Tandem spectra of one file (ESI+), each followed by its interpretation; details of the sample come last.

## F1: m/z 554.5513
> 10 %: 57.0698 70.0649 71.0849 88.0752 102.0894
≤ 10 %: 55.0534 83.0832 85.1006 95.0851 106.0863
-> Best ion formula, uncertain: C35H72NO3+. Estimated probability 0.88. Elutes at 3.3 min.

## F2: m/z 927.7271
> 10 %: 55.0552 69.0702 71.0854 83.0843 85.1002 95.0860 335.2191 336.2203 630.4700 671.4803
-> Best ion formula, uncertain: C55H100NaO9+. Elutes at 3.3 min.

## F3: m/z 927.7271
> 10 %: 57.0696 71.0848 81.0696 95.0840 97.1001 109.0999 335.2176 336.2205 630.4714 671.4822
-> Best ion formula, uncertain: C55H100NaO9+. Elutes at 3.3 min.

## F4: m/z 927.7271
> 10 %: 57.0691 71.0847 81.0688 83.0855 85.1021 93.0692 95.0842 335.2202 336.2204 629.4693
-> Best ion formula, uncertain: C55H100NaO9+. Elutes at 3.3 min.

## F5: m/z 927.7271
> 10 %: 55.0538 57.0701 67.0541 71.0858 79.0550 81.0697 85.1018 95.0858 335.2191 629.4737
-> Best ion formula, uncertain: C55H100NaO9+. Elutes at 3.4 min.

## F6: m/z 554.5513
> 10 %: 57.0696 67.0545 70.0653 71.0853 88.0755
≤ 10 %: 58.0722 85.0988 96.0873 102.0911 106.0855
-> Best ion formula, uncertain: C35H72NO3+. Estimated probability 0.88. Elutes at 3.4 min.

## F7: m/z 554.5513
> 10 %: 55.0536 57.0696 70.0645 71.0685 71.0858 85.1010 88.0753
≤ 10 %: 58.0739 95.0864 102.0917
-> Best ion formula, uncertain: C35H72NO3+. Estimated probability 0.88. Elutes at 3.4 min.

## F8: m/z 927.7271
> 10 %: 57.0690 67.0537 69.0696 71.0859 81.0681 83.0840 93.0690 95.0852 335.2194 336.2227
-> Best ion formula, uncertain: C55H100NaO9+. Elutes at 3.4 min.

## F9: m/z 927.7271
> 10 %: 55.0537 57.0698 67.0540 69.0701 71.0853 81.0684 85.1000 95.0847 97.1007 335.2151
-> Best ion formula, uncertain: C55H100NaO9+. Elutes at 3.4 min.

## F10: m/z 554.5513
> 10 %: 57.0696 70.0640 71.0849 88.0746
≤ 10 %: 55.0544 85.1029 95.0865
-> Best ion formula, uncertain: C35H72NO3+. Estimated probability 0.88. Elutes at 3.4 min.

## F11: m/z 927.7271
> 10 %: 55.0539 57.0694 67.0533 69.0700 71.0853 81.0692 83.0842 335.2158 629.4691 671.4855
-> Best ion formula, uncertain: C55H100NaO9+. Elutes at 3.4 min.

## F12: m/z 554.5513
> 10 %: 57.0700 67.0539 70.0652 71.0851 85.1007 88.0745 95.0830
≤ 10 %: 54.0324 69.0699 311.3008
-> Best ion formula, uncertain: C35H72NO3+. Estimated probability 0.88. Elutes at 3.4 min.

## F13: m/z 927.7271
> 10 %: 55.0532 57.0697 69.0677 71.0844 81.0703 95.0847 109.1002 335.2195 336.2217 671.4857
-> Best ion formula, uncertain: C55H100NaO9+. Elutes at 3.4 min.

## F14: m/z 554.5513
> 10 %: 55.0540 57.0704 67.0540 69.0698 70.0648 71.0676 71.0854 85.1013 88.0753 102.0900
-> Best ion formula, uncertain: C35H72NO3+. Estimated probability 0.88. Elutes at 3.4 min.

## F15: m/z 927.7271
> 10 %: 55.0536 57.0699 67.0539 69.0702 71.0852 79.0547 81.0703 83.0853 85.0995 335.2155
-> Best ion formula, uncertain: C55H100NaO9+. Elutes at 3.4 min.

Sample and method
Organism or sample type: Antarctic bacteria
MS platform: Agilent QTOF
Study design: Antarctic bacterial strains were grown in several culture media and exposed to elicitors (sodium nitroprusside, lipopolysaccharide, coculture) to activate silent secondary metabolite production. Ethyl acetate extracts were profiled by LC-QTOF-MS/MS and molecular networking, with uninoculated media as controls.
Sample: medium: YES
Dataset: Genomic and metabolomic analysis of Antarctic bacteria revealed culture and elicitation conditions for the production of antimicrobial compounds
Keywords: Metabolome, Antarctic, Bacteria
MassIVE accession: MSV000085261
